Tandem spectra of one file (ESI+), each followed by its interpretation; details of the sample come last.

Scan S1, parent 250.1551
strong (>30%): 147.0922 [C9H11N2+] 232.1454 [C13H18N3O+] 250.1551 [C13H20N3O2+ precursor]
medium (5-30%): 98.0608 [C5H8NO+] 206.0818 222.0770 233.1498
weak (<5%): 123.0921 128.0712 148.0958 204.0663 232.1001
Ion formula probably C13H20N3O2+. RT 7.3 min.

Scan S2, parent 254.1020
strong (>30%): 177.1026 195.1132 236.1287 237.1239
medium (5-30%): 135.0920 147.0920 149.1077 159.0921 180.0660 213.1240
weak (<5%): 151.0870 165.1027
Ion formula probably C12H16NO5+. Another ion of the same compound would help confirm this. Some main peaks are unassigned, so the spectrum may be mixed. RT 7.3 min.

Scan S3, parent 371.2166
strong (>30%): 84.0452 [C4H6NO+] 86.0972 [C5H12N+] 129.0664 [C5H9N2O2+] 164.1076 [C10H14NO+] 196.1337 [C11H18NO2+] 210.1132 [C11H16NO3+] 212.1289 [C11H18NO3+] 323.1976 [C17H27N2O4+]
medium (5-30%): 70.0660 [C4H8N+] 132.1024 [C6H14NO2+] 179.0822 [C9H11N2O2+] 194.1183 [C11H16NO2+] 195.0771 [C9H11N2O3+] 212.1040 240.0985 243.1348 [C11H19N2O4+] 277.1921 [C16H25N2O2+] 353.2092 [C18H29N2O5+]
Ion C18H31N2O6+, likely [M+H]+ of C18H30N2O6; structure open. RT 7.3 min.

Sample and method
Source given for the study: cereal vinegar sediment (food)
Acquired on: Q Exactive HF-X
Study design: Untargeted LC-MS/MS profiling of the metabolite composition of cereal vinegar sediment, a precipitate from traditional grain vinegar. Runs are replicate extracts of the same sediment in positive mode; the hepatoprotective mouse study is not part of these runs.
Preparation in this study: 100 mg sediment extracted with 80% methanol containing 2-chlorophenylalanine, bead grinding, ultrasonication, centrifugation, 0.22 um filtration. Vanquish UHPLC, HSS T3 column, Q Exactive HF-X, positive mode, DDA HCD.
This injection: extract: 80% methanol; method: positive mode, HSS T3, Q Exactive HF-X; material: cereal vinegar sediment
Study: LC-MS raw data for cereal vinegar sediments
